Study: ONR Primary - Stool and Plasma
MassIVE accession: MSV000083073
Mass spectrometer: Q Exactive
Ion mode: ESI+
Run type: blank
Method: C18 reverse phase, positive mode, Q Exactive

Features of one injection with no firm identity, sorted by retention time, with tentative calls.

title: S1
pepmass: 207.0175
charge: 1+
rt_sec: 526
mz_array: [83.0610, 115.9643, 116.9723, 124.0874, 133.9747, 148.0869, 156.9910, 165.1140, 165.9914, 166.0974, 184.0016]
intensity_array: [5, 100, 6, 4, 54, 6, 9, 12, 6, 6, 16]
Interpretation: Formula: undetermined. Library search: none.

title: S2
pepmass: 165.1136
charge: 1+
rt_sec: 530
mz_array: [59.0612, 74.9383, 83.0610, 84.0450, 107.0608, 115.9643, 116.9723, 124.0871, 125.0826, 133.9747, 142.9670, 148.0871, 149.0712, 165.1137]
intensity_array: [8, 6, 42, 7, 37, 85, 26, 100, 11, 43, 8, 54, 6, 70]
ann: ["C2H7N2+ (loss of C6H6N2)", null, "C4H7N2+ (loss of C4H6N2)", null, "C6H7N2+ (loss of C2H6N2)", null, null, "C6H10N3+ (loss of C2H3N)", "C5H9N4+ (loss of C3H4)", null, null, "C8H10N3+ (loss of NH3)", null, "precursor"]
Interpretation: Best ion formula, uncertain: C8H13N4+. (p = 0.88)

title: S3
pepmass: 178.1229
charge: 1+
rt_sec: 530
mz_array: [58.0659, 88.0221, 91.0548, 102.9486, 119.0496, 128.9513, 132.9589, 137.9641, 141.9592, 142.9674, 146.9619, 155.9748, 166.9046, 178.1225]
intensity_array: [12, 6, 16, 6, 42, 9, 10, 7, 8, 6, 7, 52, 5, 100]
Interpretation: Ion formula C11H16NO+; adduct and structure open.

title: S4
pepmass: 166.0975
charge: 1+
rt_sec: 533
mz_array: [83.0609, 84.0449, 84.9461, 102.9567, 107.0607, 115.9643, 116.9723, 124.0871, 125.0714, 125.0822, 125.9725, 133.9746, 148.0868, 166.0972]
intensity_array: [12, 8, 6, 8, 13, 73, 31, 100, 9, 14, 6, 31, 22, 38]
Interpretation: Ion formula C8H12N3O+; adduct and structure open. A better scan would help confirm this.

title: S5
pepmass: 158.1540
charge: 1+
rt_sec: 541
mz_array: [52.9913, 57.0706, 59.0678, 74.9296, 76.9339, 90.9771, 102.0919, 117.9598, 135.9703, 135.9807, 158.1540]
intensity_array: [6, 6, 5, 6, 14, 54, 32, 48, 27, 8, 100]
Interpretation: Likely formula C9H19NO ([M+H]+, ion C9H20NO+).

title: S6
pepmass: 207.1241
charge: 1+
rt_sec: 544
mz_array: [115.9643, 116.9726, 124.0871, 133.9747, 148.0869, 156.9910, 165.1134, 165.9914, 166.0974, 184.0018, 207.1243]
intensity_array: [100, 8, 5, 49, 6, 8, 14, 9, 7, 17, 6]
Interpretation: Ion formula C10H15N4O+; adduct and structure open. A better scan would help confirm this. Much of the strong signal is not assigned to this ion.

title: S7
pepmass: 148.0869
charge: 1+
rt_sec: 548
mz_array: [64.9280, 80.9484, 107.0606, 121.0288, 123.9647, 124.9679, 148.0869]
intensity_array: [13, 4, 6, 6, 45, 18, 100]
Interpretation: Best ion formula, uncertain: C8H10N3+.

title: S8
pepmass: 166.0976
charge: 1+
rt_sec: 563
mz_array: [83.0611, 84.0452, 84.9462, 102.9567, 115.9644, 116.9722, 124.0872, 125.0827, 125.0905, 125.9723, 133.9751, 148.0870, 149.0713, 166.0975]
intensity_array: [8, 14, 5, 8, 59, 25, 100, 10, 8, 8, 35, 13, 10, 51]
ann: ["C4H7N2+ (loss of C4H5NO)", "C4H6NO+ (loss of C4H6N2)", null, null, null, null, "C6H10N3+ (loss of C2H2O)", null, null, null, null, "C8H10N3+ (loss of H2O)", "C8H9N2O+ (loss of NH3)", "precursor"]
Interpretation: Likely formula C8H11N3O ([M+H]+, ion C8H12N3O+). A better scan would help confirm this. (p = 0.88)

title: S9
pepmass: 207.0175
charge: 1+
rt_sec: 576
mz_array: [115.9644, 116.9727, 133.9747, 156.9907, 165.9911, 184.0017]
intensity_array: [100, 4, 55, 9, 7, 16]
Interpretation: Likely inorganic or metal-containing ion. A better scan would help confirm this. (p = 0.78)

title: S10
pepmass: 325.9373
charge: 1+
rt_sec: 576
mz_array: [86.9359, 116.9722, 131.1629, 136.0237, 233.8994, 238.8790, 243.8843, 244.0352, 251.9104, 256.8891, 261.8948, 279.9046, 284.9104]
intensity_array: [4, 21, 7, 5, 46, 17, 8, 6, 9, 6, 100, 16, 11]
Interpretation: Likely inorganic or metal-containing ion. (p = 0.80)

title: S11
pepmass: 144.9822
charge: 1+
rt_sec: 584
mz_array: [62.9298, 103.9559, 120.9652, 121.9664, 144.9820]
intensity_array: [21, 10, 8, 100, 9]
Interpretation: Likely inorganic or metal-containing ion. (p = 0.80)

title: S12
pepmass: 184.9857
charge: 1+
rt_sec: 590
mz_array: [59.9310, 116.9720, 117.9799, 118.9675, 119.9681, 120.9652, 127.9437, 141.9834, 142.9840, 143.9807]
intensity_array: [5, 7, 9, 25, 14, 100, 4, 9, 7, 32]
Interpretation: Likely inorganic or metal-containing ion. (p = 0.80)

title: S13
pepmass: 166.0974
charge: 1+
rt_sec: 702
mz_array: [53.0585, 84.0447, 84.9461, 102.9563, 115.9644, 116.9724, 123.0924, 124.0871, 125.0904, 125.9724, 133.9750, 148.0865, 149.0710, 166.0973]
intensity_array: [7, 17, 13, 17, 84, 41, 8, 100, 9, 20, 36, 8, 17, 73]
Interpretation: Ion formula C8H12N3O+; adduct and structure open. A better scan would help confirm this.

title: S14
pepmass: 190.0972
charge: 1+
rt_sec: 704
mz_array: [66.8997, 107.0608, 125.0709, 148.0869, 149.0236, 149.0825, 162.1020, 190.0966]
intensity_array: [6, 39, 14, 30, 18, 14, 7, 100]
ann: [null, "C6H7N2+ (loss of C4H5NO)", "C6H9N2O+ (loss of C4H3N)", "C8H10N3+ (loss of C2H2O)", null, null, "C9H12N3+ (loss of CO)", "precursor"]
Interpretation: Likely formula C10H11N3O ([M+H]+, ion C10H12N3O+). (p = 0.74).
Chance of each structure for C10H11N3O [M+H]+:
2-(4-aminophenyl)-5-methyl-4H-pyrazol-3-one, CC1=NN(c2ccc(N)cc2)C(=O)C1, p=0.42
Cc1cc(C)n2c(=O)cc(C)nc2n1 (in silico), p=0.03
something else, p=0.55

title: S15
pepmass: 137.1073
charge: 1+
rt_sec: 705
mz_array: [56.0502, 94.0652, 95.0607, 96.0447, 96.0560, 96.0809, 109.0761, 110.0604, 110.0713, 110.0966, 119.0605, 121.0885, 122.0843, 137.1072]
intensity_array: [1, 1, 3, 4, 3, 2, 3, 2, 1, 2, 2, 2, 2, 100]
ann: ["C3H6N+ (loss of C5H7N)", "C6H8N+ (loss of C2H5N)", "C5H7N2+ (loss of C3H6)", null, null, "C6H10N+ (loss of C2H3N)", "C6H9N2+ (loss of C2H4)", null, null, "C7H12N+ (loss of HCN)", null, "C8H11N+•", "C7H10N2+•", "precursor"]
Interpretation: Ion formula C8H13N2+; adduct and structure open. (p = 1.00)
